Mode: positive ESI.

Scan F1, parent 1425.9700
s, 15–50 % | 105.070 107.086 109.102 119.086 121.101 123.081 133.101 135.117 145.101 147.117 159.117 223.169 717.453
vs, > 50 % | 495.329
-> Fragments with one fitting formula: 159.117 C12H15+, 147.117 C11H15+, 145.101 C11H13+, 135.117 C10H15+, 133.101 C10H13+, 121.101 C9H13+, 119.086 C9H11+, 109.102 C8H13+, 107.086 C8H11+, 105.070 C8H9+. Observed at 17.7 min.

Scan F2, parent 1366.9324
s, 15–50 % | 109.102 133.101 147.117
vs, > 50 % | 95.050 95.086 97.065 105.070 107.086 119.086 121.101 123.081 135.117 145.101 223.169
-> Fragments with one fitting formula: 147.117 C11H15+, 145.101 C11H13+, 135.117 C10H15+, 133.101 C10H13+, 121.101 C9H13+, 119.086 C9H11+, 109.102 C8H13+, 107.086 C8H11+, 105.070 C8H9+, 97.065 C6H9O+, 95.086 C7H11+, 95.050 C6H7O+. Observed at 17.6 min.

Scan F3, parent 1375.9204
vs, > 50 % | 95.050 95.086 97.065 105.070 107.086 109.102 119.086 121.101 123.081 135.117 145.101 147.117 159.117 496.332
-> [M+H]+ of C77H130O20; a weak lead is Swinholide B, COC1CC(O)CC(O)C(C)C(C(C)C(O)C(C)CCC2CC(OC)CC(C)O2)OC(=O)C=CC(C)=CCC(O)CC2CC=CC(CC(OC)C(C)C(O)CC(O)C(C)C(C(C)C(O)C(C)CCC3CC(OC)CC(C)O3)OC(=O)C=CC(C)=CCC(O)CC3CC=CC(C1)O3)O2 or something close to it. Observed at 17.7 min.
Peaks: 159.117 = C12H15+; 147.117 = C11H15+; 145.101 = C11H13+; 135.117 = C10H15+; 123.081 = C8H11O+; 121.101 = C9H13+; 119.086 = C9H11+; 109.102 = C8H13+; 107.086 = C8H11+; 105.070 = C8H9+; 97.065 = C6H9O+; 95.086 = C7H11+; 95.050 = C6H7O+

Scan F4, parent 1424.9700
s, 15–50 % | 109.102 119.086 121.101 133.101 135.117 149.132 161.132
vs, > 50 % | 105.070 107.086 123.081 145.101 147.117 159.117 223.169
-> Tentative composition C78H138NO21+. Observed at 17.6 min.
Peaks: 223.169 = C14H23O2+; 161.132 = C12H17+; 159.117 = C12H15+; 149.132 = C11H17+; 147.117 = C11H15+; 145.101 = C11H13+; 135.117 = C10H15+; 133.101 = C10H13+; 123.081 = C8H11O+; 121.101 = C9H13+; 119.086 = C9H11+; 109.102 = C8H13+; 107.086 = C8H11+; 105.070 = C8H9+

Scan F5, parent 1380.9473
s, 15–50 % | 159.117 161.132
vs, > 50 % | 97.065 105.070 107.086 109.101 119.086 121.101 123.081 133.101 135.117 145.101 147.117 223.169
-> C76H134NO20+; most likely C76H130O20 as [M+NH4]+. No structure assigned. Observed at 17.7 min.
Peaks: 161.132 = C12H17+; 159.117 = C12H15+; 147.117 = C11H15+; 145.101 = C11H13+; 135.117 = C10H15+; 133.101 = C10H13+; 123.081 = C8H11O+; 121.101 = C9H13+; 119.086 = C9H11+; 109.101 = C8H13+; 107.086 = C8H11+; 105.070 = C8H9+; 97.065 = C6H9O+

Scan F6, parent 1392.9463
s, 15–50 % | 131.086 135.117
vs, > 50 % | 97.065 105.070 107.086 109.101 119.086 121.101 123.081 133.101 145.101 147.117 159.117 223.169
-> C77H134NO20+; most likely C77H130O20 as [M+NH4]+. No structure assigned. Observed at 17.8 min.
Peaks: 159.117 = C12H15+; 147.117 = C11H15+; 145.101 = C11H13+; 135.117 = C10H15+; 133.101 = C10H13+; 131.086 = C10H11+; 123.081 = C8H11O+; 121.101 = C9H13+; 119.086 = C9H11+; 109.101 = C8H13+; 107.086 = C8H11+; 105.070 = C8H9+; 97.065 = C6H9O+

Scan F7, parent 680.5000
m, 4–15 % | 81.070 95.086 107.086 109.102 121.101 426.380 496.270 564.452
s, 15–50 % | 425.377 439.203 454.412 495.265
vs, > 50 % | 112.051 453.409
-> Fragments with one fitting formula: 121.101 C9H13+, 112.051 C4H6N3O+, 109.102 C8H13+, 107.086 C8H11+, 95.086 C7H11+, 81.070 C6H9+. Observed at 17.7 min.

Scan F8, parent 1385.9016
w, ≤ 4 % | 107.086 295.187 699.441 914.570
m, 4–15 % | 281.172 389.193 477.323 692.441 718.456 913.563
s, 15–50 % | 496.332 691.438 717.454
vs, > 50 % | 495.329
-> Tentative composition C76H130NaO20+. Observed at 17.7 min.

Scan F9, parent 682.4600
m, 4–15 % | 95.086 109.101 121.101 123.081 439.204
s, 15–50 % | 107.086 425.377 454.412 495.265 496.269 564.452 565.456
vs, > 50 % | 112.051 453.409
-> Fragments with one fitting formula: 121.101 C9H13+, 112.051 C4H6N3O+, 109.101 C8H13+, 107.086 C8H11+, 95.086 C7H11+. Observed at 17.7 min.

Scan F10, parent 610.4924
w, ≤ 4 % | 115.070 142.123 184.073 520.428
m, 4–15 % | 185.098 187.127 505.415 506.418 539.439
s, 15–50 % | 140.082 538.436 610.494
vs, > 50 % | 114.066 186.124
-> Fragments with one fitting formula: 140.082 C6H10N3O+, 114.066 C4H8N3O+. Observed at 17.6 min.

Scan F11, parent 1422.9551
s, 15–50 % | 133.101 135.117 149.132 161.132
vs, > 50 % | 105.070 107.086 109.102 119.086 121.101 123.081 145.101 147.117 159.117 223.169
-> Fragments with one fitting formula: 161.132 C12H17+, 145.101 C11H13+, 135.117 C10H15+, 133.101 C10H13+, 121.101 C9H13+, 119.086 C9H11+, 109.102 C8H13+, 107.086 C8H11+, 105.070 C8H9+. Observed at 17.7 min.

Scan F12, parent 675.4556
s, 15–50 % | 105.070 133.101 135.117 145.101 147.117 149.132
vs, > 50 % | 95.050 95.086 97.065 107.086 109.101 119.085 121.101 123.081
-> Fragments with one fitting formula: 149.132 C11H17+, 145.101 C11H13+, 135.117 C10H15+, 133.101 C10H13+, 121.101 C9H13+, 119.085 C9H11+, 109.101 C8H13+, 107.086 C8H11+, 105.070 C8H9+, 97.065 C6H9O+, 95.086 C7H11+, 95.050 C6H7O+. Observed at 17.7 min.

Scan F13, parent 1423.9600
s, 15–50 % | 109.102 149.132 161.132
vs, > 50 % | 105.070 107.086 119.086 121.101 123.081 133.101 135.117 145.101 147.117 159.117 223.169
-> Fragments with one fitting formula: 159.117 C12H15+, 149.132 C11H17+, 147.117 C11H15+, 145.101 C11H13+, 135.117 C10H15+, 133.101 C10H13+, 121.101 C9H13+, 119.086 C9H11+, 109.102 C8H13+, 107.086 C8H11+, 105.070 C8H9+. Observed at 17.7 min.

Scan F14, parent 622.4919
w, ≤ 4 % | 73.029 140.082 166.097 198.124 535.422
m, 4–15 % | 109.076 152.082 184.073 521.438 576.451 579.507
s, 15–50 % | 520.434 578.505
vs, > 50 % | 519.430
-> Mass differences fit CO2 to 578.505. Fragments with one fitting formula: 152.082 C7H10N3O+, 109.076 C6H9N2+. Observed at 17.6 min.

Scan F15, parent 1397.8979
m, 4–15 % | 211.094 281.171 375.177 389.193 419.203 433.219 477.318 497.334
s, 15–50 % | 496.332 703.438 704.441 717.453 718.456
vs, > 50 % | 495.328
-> [M+Na]+ of C77H130O20; a weak lead is swinholide B, COC1CC(C)OC(CCC(C)C(O)C(C)C2OC(=O)C=CC(C)=CCC(O)CC3C=CCC(CC(OC)C(C)C(O)CC(O)C(C)C(C(C)C(O)C(C)CCC4CC(OC)CC(C)O4)OC(=O)C=CC(C)=CCC(O)CC4C=CCC(CC(OC)CC(O)CC(O)C2C)O4)O3)C1 or something close to it. Observed at 17.6 min.

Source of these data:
Source: Theonella swinhoei
Mass spectrometer: Q Exactive
Preparation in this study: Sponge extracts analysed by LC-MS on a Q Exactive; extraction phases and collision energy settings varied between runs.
Sample metadata: material: sponge tissue
Project: Theonella swinhoei (white chemotype)
